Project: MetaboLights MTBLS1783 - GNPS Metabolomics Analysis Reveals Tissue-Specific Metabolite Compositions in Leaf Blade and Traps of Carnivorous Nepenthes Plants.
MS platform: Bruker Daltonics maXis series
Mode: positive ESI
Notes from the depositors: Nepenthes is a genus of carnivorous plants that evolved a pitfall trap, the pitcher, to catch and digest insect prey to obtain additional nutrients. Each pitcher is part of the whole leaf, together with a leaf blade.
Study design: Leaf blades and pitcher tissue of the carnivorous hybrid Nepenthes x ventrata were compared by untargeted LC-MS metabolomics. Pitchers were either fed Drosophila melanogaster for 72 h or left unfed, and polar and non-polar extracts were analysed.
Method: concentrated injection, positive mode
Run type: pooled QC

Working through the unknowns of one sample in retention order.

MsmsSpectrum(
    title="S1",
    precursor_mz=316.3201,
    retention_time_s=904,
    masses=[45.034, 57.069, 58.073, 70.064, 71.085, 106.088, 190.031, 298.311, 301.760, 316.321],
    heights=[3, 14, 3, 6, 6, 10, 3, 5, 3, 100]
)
Likely formula C19H41NO2 ([M+H]+, ion C19H42NO2+).

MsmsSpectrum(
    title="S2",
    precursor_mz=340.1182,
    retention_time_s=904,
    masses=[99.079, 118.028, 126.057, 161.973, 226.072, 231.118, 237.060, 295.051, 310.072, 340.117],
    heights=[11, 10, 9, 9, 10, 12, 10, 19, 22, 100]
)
Ion formula probably C19H18NO5+. This scan alone may not settle the call.

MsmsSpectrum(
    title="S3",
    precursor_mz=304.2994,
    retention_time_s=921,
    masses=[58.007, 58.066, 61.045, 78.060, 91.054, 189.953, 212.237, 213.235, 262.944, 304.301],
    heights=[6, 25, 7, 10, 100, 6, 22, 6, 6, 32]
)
Likely formula C21H38N ([M]+, ion C21H38N+). Likely class: Benzene and substituted derivatives. This scan alone may not settle the call. Confidence 0.84.
Possible structures for C21H38N [M]+ (probability): Benzododecinium, CCCCCCCCCCCC[N+](C)(C)Cc1ccccc1, p=30% | benzyl-dodecan-2-yl-dimethylazanium, CCCCCCCCCCC(C)[N+](C)(C)Cc1ccccc1, p=5% | other, p=65%
Assigned peaks: 58.066 = C3H8N+ | 91.054 = C7H7+ | 212.237 = C14H30N+ loss of C7H8 | 304.301 = C21H38N+ precursor

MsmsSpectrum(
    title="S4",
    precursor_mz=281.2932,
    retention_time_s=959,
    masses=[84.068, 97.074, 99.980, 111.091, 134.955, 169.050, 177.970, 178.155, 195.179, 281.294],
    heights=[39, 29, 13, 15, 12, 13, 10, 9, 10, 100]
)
Ion formula probably C18H37N2+. This scan alone may not settle the call.

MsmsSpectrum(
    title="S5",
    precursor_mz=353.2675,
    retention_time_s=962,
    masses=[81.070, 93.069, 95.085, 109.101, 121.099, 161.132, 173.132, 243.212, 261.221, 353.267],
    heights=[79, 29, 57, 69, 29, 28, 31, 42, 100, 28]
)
Probably MG 18:3, C21H36O4, as [M+H]+. Confidence 0.89.
Assigned peaks: 81.070 = C6H9+ | 93.069 = C7H9+ | 95.085 = C7H11+ | 109.101 = C8H13+ | 161.132 = C12H17+ | 173.132 = C13H17+ | 261.221 = C18H29O+ loss of C3H8O3 | 353.267 = C21H37O4+ precursor

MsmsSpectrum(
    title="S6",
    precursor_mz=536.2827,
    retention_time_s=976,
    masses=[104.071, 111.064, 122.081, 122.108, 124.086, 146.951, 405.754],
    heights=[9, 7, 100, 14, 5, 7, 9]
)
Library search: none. No formula scored well. By mass alone: 124.086 C6H10N3+, 122.081 C4H12NO3+.

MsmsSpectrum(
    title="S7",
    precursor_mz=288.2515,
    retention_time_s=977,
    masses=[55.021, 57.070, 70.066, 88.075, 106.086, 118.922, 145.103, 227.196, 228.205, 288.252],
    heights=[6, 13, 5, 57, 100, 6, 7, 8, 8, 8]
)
Tentatively Lauryl diethanolamide, CCCCCCCCCCCC(=O)N(CCO)CCO or a related isomer (C16H33NO3, [M+H]+). This scan alone may not settle the call. Confidence 0.59.
Possible structures for C16H33NO3 [M+H]+ (probability): Lauryl diethanolamide, CCCCCCCCCCCC(=O)N(CCO)CCO, p=48% | other, p=52%
Assigned peaks: 57.070 = C4H9+ | 70.066 = C4H8N+ | 88.075 = C4H10NO+ | 106.086 = C4H12NO2+ | 288.252 = C16H34NO3+ precursor

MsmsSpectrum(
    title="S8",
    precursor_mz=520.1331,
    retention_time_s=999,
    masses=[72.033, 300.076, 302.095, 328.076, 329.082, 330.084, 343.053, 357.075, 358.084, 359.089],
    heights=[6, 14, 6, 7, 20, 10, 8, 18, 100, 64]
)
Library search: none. Candidate ion formulas, none certain: C26H22N3O9+ (86% of fragment height).

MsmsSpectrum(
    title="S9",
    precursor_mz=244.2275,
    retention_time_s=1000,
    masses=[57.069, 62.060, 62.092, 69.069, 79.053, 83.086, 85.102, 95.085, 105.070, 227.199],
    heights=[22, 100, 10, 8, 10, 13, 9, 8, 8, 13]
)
Likely N-lauroylethanolamine, CCCCCCCCCCCC(=O)NCCO or a close isomer (C14H29NO2, [M+H]+). Likely class: Organonitrogen compounds. Confidence 0.88.
Possible structures for C14H29NO2 [M+H]+ (probability): N-lauroylethanolamine, CCCCCCCCCCCC(=O)NCCO, p=88% | other, p=12%
Assigned peaks: 57.069 = C4H9+ | 62.060 = C2H8NO+ | 69.069 = C5H9+ | 83.086 = C6H11+ | 85.102 = C6H13+ | 95.085 = C7H11+ | 105.070 = C8H9+ | 227.199 = C14H27O2+ loss of NH3

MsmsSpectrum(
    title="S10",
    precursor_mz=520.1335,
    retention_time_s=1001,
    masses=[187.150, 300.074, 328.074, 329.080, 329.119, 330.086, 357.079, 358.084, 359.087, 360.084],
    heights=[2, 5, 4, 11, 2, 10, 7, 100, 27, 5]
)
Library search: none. Candidate ion formulas, none certain: C26H22N3O9+ (85% of fragment height).

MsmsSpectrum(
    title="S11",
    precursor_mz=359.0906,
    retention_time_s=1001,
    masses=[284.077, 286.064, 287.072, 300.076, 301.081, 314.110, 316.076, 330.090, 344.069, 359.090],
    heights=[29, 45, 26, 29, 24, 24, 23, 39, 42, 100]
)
Ion formula probably C22H15O5+. This scan alone may not settle the call.

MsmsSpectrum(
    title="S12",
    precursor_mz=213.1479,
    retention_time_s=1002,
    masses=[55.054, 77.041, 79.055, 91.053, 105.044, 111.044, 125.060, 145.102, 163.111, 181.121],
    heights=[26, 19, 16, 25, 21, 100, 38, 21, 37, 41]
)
Likely formula C12H20O3 ([M+H]+, ion C12H21O3+). This scan alone may not settle the call. Confidence 0.84.
Assigned peaks: 55.054 = C4H7+ | 79.055 = C6H7+ | 91.053 = C7H7+ | 111.044 = C6H7O2+ | 125.060 = C7H9O2+ loss of C5H12O | 145.102 = C11H13+ loss of CH8O3 | 163.111 = C11H15O+ loss of CH6O2

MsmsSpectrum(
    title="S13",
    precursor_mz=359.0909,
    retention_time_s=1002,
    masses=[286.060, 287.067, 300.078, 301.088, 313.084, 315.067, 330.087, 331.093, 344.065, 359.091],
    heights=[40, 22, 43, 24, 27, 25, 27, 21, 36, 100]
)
Ion formula probably C22H15O5+. This scan alone may not settle the call.

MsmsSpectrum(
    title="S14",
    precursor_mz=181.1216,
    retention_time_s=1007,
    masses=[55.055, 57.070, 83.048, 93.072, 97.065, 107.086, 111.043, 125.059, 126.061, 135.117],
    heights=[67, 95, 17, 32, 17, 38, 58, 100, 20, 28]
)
Likely formula C11H16O2 ([M+H]+, ion C11H17O2+). Confidence 0.78.
Assigned peaks: 55.055 = C4H7+ | 57.070 = C4H9+ | 97.065 = C6H9O+ loss of C5H8O | 111.043 = C6H7O2+ loss of C5H10 | 125.059 = C7H9O2+ loss of C4H8 | 135.117 = C10H15+ loss of CH2O2

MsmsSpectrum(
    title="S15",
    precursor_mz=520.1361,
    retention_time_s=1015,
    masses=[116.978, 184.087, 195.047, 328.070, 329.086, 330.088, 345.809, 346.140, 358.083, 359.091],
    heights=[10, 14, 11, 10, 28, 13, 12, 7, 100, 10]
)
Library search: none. Candidate ion formulas, none certain: C23H26N3O9S+ (82% of fragment height).

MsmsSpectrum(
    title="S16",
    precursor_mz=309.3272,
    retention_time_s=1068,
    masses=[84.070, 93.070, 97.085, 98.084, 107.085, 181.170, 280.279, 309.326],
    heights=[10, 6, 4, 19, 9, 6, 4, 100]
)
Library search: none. No formula scored well. By mass alone: 107.085 C8H11+, 93.070 C7H9+.

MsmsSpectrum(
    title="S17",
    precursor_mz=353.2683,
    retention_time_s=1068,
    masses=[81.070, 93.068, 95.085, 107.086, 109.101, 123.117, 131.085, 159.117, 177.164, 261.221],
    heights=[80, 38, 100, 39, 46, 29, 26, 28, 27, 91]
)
Probably MG 18:3, C21H36O4, as [M+H]+. Confidence 0.90.
Assigned peaks: 81.070 = C6H9+ | 95.085 = C7H11+ | 109.101 = C8H13+ | 123.117 = C9H15+ | 131.085 = C10H11+ | 159.117 = C12H15+ | 177.164 = C13H21+ | 261.221 = C18H29O+ loss of C3H8O3

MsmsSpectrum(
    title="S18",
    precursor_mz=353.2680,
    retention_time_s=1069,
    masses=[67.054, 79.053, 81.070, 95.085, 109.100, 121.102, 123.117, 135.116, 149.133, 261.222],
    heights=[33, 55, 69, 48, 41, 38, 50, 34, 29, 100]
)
The ion is C21H37O4+. Confidence 0.95.
Assigned peaks: 67.054 = C5H7+ | 79.053 = C6H7+ | 81.070 = C6H9+ | 95.085 = C7H11+ | 109.100 = C8H13+ | 123.117 = C9H15+ | 135.116 = C10H15+

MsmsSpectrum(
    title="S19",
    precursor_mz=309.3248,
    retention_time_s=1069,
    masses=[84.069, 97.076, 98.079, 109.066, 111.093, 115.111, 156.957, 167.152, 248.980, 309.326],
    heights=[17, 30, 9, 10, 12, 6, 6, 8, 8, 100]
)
Tentatively 2-heptadecyl-4,5-dihydro-1H-imidazole, CCCCCCCCCCCCCCCCCC1=NCCN1 or a related isomer (C20H40N2, [M+H]+).

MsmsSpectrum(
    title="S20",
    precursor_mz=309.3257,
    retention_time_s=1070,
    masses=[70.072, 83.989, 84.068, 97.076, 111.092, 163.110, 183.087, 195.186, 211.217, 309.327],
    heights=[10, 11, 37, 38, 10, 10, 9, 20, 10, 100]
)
Ion formula probably C20H41N2+.

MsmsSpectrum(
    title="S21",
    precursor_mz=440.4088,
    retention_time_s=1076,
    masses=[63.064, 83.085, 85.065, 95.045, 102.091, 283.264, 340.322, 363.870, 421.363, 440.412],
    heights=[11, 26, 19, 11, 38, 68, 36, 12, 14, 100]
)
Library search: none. No formula scored well. By mass alone: 102.091 C5H12NO+, 83.085 C6H11+.

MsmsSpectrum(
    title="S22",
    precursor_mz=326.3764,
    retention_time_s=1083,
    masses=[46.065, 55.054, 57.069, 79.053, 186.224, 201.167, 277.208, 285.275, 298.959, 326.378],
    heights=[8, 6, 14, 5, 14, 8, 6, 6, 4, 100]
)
Ion formula probably C22H48N+.

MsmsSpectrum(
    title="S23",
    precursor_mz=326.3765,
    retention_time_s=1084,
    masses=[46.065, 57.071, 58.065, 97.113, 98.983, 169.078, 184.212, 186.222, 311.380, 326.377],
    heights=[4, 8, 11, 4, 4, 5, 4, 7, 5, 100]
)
The ion is C22H48N+.

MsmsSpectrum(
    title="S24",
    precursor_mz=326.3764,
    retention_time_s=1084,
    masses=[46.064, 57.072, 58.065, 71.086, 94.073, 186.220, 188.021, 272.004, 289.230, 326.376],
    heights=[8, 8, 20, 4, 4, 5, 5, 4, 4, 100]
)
The ion is C22H48N+.

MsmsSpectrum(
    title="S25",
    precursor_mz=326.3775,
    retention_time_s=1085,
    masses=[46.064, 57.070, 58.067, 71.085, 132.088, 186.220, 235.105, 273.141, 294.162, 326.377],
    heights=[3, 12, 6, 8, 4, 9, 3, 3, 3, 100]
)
The ion is C22H48N+.

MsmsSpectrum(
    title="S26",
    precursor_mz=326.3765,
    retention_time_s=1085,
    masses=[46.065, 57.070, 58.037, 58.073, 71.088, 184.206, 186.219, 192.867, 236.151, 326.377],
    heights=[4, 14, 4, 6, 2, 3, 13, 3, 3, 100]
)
The ion is C22H48N+.

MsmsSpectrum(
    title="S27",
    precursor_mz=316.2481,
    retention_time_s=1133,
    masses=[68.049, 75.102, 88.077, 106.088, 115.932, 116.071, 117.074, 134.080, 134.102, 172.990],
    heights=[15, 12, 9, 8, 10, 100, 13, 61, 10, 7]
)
Ion formula probably C17H34NO4+. This scan alone may not settle the call. Confidence 0.68.
Assigned peaks: 68.049 = C4H6N+ | 116.071 = C5H10NO2+ | 134.080 = C5H12NO3+

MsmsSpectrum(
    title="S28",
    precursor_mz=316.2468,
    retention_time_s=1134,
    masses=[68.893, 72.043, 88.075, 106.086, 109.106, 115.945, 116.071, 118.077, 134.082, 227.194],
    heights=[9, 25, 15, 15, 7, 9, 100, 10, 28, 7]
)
The ion is C17H34NO4+. This scan alone may not settle the call. Confidence 0.96.
Assigned peaks: 88.075 = C4H10NO+ | 106.086 = C4H12NO2+ | 116.071 = C5H10NO2+

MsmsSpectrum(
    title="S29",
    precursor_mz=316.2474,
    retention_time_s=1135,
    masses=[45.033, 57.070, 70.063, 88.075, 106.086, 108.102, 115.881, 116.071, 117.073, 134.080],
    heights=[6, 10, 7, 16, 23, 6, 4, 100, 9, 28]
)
The ion is C17H34NO4+. This scan alone may not settle the call. Confidence 0.95.
Assigned peaks: 45.033 = C2H5O+ | 57.070 = C4H9+ | 88.075 = C4H10NO+ | 106.086 = C4H12NO2+ | 116.071 = C5H10NO2+ | 134.080 = C5H12NO3+

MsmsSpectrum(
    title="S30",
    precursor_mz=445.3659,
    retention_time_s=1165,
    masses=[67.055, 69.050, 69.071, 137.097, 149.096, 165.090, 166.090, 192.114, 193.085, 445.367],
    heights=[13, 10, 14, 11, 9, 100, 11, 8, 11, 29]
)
Likely formula C29H48O3 ([M+H]+, ion C29H49O3+). Likely class: Prenol lipids. Confidence 0.83.
Assigned peaks: 67.055 = C5H7+ | 69.071 = C5H9+ | 137.097 = C9H13O+ | 149.096 = C10H13O+ | 165.090 = C10H13O2+ | 193.085 = C11H13O3+ | 445.367 = C29H49O3+ precursor

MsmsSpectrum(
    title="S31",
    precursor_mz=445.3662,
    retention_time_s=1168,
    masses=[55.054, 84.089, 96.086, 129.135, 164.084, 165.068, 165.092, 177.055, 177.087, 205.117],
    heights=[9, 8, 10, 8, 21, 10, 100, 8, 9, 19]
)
Likely formula C29H48O3 ([M+H]+, ion C29H49O3+).

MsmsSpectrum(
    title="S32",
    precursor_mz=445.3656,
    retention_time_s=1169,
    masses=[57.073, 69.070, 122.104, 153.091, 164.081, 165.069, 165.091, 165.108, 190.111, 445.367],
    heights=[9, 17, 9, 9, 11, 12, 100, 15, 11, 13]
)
Likely formula C29H48O3 ([M+H]+, ion C29H49O3+). Likely class: Prenol lipids. Confidence 0.81.
Assigned peaks: 69.070 = C5H9+ | 153.091 = C9H13O2+ | 165.069 = C13H9+ | 165.091 = C10H13O2+ | 445.367 = C29H49O3+ precursor

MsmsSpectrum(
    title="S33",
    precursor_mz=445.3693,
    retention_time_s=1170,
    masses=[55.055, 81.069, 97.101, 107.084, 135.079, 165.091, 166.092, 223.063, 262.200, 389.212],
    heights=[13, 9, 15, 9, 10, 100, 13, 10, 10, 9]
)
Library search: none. No formula scored well. By mass alone: 165.091 C10H13O2+, 97.101 C7H13+.

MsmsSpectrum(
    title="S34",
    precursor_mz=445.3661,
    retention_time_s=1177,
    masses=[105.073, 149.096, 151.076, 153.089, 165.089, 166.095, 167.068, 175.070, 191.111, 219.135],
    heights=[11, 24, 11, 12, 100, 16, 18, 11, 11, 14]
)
The ion is C29H49O3+. Some main peaks are unassigned, so the spectrum may be mixed.
